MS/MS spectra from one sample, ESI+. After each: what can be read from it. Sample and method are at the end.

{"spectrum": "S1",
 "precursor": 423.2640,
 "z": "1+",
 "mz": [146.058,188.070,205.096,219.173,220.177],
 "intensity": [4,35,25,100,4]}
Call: Likely CC(C)(C)c1cc(CNC(Cc2c[nH]c3ccccc23)C(=O)O)cc(C(C)(C)C)c1O (C26H34N2O3, [M+H]+). Likely class: Carboxylic acids and derivatives. Estimated probability 0.74.
Fragment ions: 219.173: C15H23O+ | 205.096: C11H13N2O2+ | 188.070: C11H10NO2+
Structure candidates for C26H34N2O3 [M+H]+, most likely first: CC(C)(C)c1cc(CNC(Cc2c[nH]c3ccccc23)C(=O)O)cc(C(C)(C)C)c1O (74%) | not listed (26%)

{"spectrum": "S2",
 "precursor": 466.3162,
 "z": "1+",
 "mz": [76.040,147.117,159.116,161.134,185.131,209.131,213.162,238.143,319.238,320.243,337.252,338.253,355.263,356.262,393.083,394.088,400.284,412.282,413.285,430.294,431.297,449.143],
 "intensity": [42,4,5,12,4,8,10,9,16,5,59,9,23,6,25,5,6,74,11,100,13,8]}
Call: [M+H]+ of C26H43NO6; probably glycohyocholic acid, CC(CCC(=O)NCC(=O)O)C1CCC2C3C(O)C(O)C4CC(O)CCC4(C)C3CCC12C or a near isomer. Likely class: Steroids and steroid derivatives. Estimated probability 0.76.
Fragment ions: 430.294: C26H40NO4+ (2 H2O lost) | 412.282: C26H38NO3+ (3 H2O lost) | 400.284: C25H38NO3+ (CH6O3 lost) | 355.263: C24H35O2+ (C2H9NO4 lost) | 337.252: C24H33O+ (C2H11NO5 lost) | 238.143: C13H20NO3+ | 209.131: C16H17+ | 159.116: C12H15+ | 147.117: C11H15+ | 76.040: C2H6NO2+
Structure candidates for C26H43NO6 [M+H]+, most likely first: glycohyocholic acid, CC(CCC(=O)NCC(=O)O)C1CCC2C3C(O)C(O)C4CC(O)CCC4(C)C3CCC12C (15%) | CC12CCC3C(CCC4CCC(O)C(O)C43C)C1CCC2C(CO)CCC(=O)NCC(=O)O (3%) | not listed (82%)

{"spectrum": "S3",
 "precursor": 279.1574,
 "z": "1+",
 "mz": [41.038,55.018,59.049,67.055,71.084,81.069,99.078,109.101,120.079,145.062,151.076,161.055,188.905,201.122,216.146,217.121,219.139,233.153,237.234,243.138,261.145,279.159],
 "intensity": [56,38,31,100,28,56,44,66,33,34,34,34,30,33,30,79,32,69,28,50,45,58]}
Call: Losses from the precursor: H2O to 261.145. Fragments with one fitting formula: 109.101 C8H13+, 81.069 C6H9+, 67.055 C5H7+, 59.049 C3H7O+, 55.018 C3H3O+, 41.038 C3H5+.

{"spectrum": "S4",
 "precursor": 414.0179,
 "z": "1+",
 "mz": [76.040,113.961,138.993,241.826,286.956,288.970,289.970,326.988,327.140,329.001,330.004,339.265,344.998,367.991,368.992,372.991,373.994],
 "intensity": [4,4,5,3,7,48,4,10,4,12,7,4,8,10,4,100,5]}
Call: Candidate ion formulas, none certain: C10H13N3O13P+ 0.09.

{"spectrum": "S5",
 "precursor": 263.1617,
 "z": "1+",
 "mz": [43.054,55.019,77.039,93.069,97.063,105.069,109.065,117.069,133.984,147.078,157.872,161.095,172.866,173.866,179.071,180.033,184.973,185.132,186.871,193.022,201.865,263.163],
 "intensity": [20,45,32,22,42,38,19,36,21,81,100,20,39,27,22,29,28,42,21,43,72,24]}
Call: Fragments with one fitting formula: 117.069 C9H9+, 109.065 C7H9O+, 43.054 C3H7+.

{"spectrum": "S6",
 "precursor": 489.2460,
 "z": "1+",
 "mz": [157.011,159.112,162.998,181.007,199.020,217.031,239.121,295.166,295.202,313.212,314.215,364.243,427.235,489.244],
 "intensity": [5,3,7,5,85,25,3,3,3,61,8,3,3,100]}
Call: [M+Na]+ of C25H38O8; probably Androsterone glucuronide, CC12CCC3C(CCC4CC(OC5OC(C(=O)O)C(O)C(O)C5O)CCC43C)C1CCC2=O or a near isomer. Likely class: Steroids and steroid derivatives. Estimated probability 0.87.
Fragment ions: 489.244: precursor | 313.212: C19H30NaO2+ (C6H8O6 lost) | 217.031: C6H10NaO7+ | 199.020: C6H8NaO6+ | 157.011: C4H6NaO5+
Structure candidates for C25H38O8 [M+Na]+, most likely first: Androsterone glucuronide, CC12CCC3C(CCC4CC(OC5OC(C(=O)O)C(O)C(O)C5O)CCC43C)C1CCC2=O (87%) | 5alpha-dihydrotestosterone 17-O-(beta-glucuronate), CC12CCC(=O)CC1CCC1C2CCC2(C)C(OC3OC(C(=O)O)C(O)C(O)C3O)CCC12 (5%) | not listed (8%)

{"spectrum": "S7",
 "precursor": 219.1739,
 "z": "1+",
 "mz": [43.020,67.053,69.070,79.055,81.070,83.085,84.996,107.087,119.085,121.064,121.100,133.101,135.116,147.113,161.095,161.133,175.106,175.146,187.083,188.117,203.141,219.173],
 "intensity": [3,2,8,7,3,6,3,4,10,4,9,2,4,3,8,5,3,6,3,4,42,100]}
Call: Tentative composition C15H23O+. This spectrum alone may not be enough to confirm it.

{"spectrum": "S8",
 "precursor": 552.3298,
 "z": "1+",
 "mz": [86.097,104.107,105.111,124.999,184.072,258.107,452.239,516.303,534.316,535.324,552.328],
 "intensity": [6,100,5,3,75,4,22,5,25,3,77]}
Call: A weak lead: LPC 18:2;O2, C26H50NO9P, [M+H]+. Estimated probability 0.87.
Fragment ions: 552.328: precursor | 534.316: C26H49NO8P+ (H2O lost) | 452.239: C20H39NO8P+ (C6H12O lost) | 184.072: C5H15NO4P+ | 104.107: C5H14NO+ | 86.097: C5H12N+

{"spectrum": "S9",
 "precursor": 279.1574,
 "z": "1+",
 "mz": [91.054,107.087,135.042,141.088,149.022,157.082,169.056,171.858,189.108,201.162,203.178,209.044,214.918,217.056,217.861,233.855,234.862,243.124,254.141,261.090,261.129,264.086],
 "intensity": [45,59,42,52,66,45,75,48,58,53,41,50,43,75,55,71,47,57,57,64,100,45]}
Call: Fragments with one fitting formula: 91.054 C7H7+. Commonly read as 91.054 (benzyl or tropylium), though other structures fit.

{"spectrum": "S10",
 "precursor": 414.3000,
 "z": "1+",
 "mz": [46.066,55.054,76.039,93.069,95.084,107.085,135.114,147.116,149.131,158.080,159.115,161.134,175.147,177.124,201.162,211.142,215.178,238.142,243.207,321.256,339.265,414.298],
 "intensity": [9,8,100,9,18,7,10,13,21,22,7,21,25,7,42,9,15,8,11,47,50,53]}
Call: Likely Glycoursodeoxycholic acid, CC(CCC(=O)NCC(=O)O)C1CCC2C3C(O)CC4CC(O)CCC4(C)C3CCC12C (C26H43NO5, [M+H-2H2O]+). Likely class: Steroids and steroid derivatives. Estimated probability 0.79.
Fragment ions: 414.298: precursor | 321.256: C24H33+ (C2H7NO3 lost) | 215.178: C16H23+ (C10H17NO3 lost) | 201.162: C15H21+ | 175.147: C13H19+ | 149.131: C11H17+ | 147.116: C11H15+ | 107.085: C8H11+ | 93.069: C7H9+ | 76.039: C2H6NO2+ | 55.054: C4H7+ | 46.066: C2H8N+
Structure candidates for C26H43NO5 [M+H-2H2O]+, most likely first: Glycoursodeoxycholic acid, CC(CCC(=O)NCC(=O)O)C1CCC2C3C(O)CC4CC(O)CCC4(C)C3CCC12C (79%) | glycodeoxycholic acid, CC(CCC(=O)NCC(=O)O)C1CCC2C3CCC4CC(O)CCC4(C)C3CC(O)C12C (3%) | Glycohyodeoxycholic acid, CC(CCC(=O)NCC(=O)O)C1CCC2C3CC(O)C4CC(O)CCC4(C)C3CCC12C (3%) | not listed (15%)

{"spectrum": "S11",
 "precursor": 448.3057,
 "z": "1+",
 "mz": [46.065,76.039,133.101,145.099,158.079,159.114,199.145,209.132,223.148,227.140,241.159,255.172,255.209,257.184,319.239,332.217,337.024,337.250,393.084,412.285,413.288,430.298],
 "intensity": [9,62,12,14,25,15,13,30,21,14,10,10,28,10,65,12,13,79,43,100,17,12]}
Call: Losses from the precursor: 2 H2O to 412.285. Fragments with one fitting formula: 133.101 C10H13+, 76.039 C2H6NO2+, 46.065 C2H8N+.

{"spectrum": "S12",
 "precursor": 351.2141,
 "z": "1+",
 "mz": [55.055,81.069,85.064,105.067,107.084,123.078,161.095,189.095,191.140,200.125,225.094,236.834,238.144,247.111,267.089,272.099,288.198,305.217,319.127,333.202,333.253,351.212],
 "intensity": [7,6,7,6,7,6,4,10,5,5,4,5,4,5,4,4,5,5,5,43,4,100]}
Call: Tentative composition C18H32NaO5+. Estimated probability 0.72.
Fragment ions: 351.212: precursor | 333.202: C18H30NaO4+ (H2O lost) | 191.140: C11H20NaO+ (C7H12O4 lost) | 123.078: C6H12NaO+ | 85.064: C5H9O+ | 81.069: C6H9+ | 55.055: C4H7+

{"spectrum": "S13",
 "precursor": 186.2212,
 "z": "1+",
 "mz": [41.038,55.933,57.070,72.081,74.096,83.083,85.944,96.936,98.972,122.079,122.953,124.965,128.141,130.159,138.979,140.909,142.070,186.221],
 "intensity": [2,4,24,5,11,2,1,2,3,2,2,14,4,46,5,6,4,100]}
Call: Tentative composition C12H28N+. This spectrum alone may not be enough to confirm it. Estimated probability 0.84.
Fragment ions: 186.221: precursor | 130.159: C8H20N+ (C4H8 lost) | 74.096: C4H12N+ (C8H16 lost) | 72.081: C4H10N+ (C8H18 lost) | 57.070: C4H9+ (C8H19N lost) | 41.038: C3H5+ (C9H23N lost)

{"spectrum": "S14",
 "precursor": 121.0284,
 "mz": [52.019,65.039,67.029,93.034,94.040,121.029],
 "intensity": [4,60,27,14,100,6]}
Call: Composition C7H5O2+; not identified further.

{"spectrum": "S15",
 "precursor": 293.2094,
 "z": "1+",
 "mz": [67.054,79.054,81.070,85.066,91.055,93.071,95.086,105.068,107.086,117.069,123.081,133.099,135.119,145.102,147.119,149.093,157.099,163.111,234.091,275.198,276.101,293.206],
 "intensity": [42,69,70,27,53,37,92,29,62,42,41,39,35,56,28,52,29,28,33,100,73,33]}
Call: Losses from the precursor: H2O to 275.198. Fragments with one fitting formula: 163.111 C11H15O+, 123.081 C8H11O+, 117.069 C9H9+, 95.086 C7H11+, 91.055 C7H7+, 81.070 C6H9+, 79.054 C6H7+, 67.054 C5H7+. Commonly read as 91.055 (benzyl or tropylium), though other structures fit.

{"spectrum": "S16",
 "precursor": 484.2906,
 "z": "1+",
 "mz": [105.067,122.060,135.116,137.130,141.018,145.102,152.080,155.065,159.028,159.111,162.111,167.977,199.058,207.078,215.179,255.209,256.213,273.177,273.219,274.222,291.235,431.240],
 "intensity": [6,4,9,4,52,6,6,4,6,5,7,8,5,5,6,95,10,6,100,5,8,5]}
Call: Composition C25H42NO8+; not identified further. Likely class: Steroids and steroid derivatives. Another ion of the same compound would help confirm this. Estimated probability 0.96.
Fragment ions: 431.240: C25H35O6+ (2 H2O + NH3 lost) | 255.209: C19H27+ | 215.179: C16H23+ | 167.977: C2H2NO8+ | 162.111: C7H16NO3+ | 159.028: C6H7O5+ | 141.018: C6H5O4+ | 135.116: C10H15+

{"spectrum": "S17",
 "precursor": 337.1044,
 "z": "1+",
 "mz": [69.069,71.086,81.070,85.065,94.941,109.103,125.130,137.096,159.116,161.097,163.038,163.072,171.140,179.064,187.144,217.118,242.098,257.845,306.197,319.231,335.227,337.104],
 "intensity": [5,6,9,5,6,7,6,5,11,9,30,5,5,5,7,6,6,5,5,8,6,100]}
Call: Ion C18H18NaO5+, likely [M+Na]+ of C18H18O5; structure open.

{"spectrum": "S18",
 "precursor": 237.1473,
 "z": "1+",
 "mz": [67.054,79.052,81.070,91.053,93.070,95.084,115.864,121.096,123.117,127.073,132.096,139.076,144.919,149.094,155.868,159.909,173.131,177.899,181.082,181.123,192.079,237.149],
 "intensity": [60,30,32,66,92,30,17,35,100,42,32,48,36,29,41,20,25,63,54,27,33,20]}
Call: Tentative composition C12H22NaO3+. This spectrum alone may not be enough to confirm it. Estimated probability 0.73.
Fragment ions: 181.123: C11H17O2+ (CH5NaO lost) | 181.082: C8H14NaO3+ (C4H8 lost) | 149.094: C8H14NaO+ (C4H8O2 lost) | 127.073: C5H12NaO2+ (C7H10O lost) | 123.117: C9H15+ (C3H7NaO3 lost) | 95.084: C7H11+ (C5H11NaO3 lost) | 93.070: C7H9+ (C5H13NaO3 lost) | 91.053: C7H7+ (C5H15NaO3 lost) | 81.070: C6H9+ (C6H13NaO3 lost) | 67.054: C5H7+ (C7H15NaO3 lost)

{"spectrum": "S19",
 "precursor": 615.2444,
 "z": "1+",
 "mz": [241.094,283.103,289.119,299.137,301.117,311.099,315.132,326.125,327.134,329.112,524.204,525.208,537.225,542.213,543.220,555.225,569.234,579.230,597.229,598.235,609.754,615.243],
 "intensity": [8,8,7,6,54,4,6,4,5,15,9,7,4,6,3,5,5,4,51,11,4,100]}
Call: Ion C33H35N4O8+, likely [M+H]+ of C33H34N4O8; structure open. Estimated probability 0.88.
Fragment ions: 615.243: precursor | 555.225: C31H31N4O6+ (C2H4O2 lost) | 543.220: C30H31N4O6+ (C3H4O2 lost) | 542.213: C30H30N4O6+• | 525.208: C27H31N3O8+• | 329.112: C17H17N2O5+ | 327.134: C18H19N2O4+ | 315.132: C17H19N2O4+ | 301.117: C16H17N2O4+ | 299.137: C17H19N2O3+ | 289.119: C18H15N3O+• | 283.103: C11H15N4O5+ | 241.094: C11H15NO5+•

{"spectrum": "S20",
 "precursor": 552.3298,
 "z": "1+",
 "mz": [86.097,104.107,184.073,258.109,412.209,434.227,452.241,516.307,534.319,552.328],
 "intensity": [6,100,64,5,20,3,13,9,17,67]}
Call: A weak lead: LPC 18:2;O2, C26H50NO9P, [M+H]+. Estimated probability 0.74.
Fragment ions: 552.328: precursor | 534.319: C26H49NO8P+ (H2O lost) | 516.307: C26H47NO7P+ (2 H2O lost) | 452.241: C20H39NO8P+ (C6H12O lost) | 412.209: C17H35NO8P+ (C9H16O lost) | 258.109: C8H21NO6P+ | 184.073: C5H15NO4P+ | 104.107: C5H14NO+ | 86.097: C5H12N+

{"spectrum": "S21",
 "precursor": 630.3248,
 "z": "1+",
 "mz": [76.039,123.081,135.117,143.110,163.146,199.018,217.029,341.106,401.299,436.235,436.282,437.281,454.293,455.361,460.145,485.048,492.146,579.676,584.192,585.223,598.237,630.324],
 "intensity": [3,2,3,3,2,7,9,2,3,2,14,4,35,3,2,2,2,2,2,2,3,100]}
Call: Tentative composition C32H49NNaO10+. Estimated probability 0.52.
Fragment ions: 630.324: precursor | 135.117: C10H15+ | 76.039: C2H6NO2+

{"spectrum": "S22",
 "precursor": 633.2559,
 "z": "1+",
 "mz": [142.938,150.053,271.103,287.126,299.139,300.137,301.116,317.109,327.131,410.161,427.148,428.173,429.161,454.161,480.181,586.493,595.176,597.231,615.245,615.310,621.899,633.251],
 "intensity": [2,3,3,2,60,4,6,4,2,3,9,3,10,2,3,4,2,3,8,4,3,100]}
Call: Tentative composition C33H37N4O9+. This spectrum alone may not be enough to confirm it. Estimated probability 0.67.
Fragment ions: 633.251: precursor | 615.245: C33H35N4O8+ (H2O lost) | 597.231: C33H33N4O7+ (2 H2O lost) | 480.181: C30H26NO5+ (C3H11N3O4 lost) | 429.161: C17H25N4O9+ | 427.148: C22H23N2O7+ | 317.109: C11H17N4O7+ | 301.116: C13H19NO7+• | 300.137: C21H18NO+ | 299.139: C17H19N2O3+

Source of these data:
Species: Homo sapiens
Acquired on: 6545 Q-TOF LC/MS
Title: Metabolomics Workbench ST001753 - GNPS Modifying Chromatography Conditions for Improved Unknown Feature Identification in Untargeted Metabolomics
Tags: GNPS
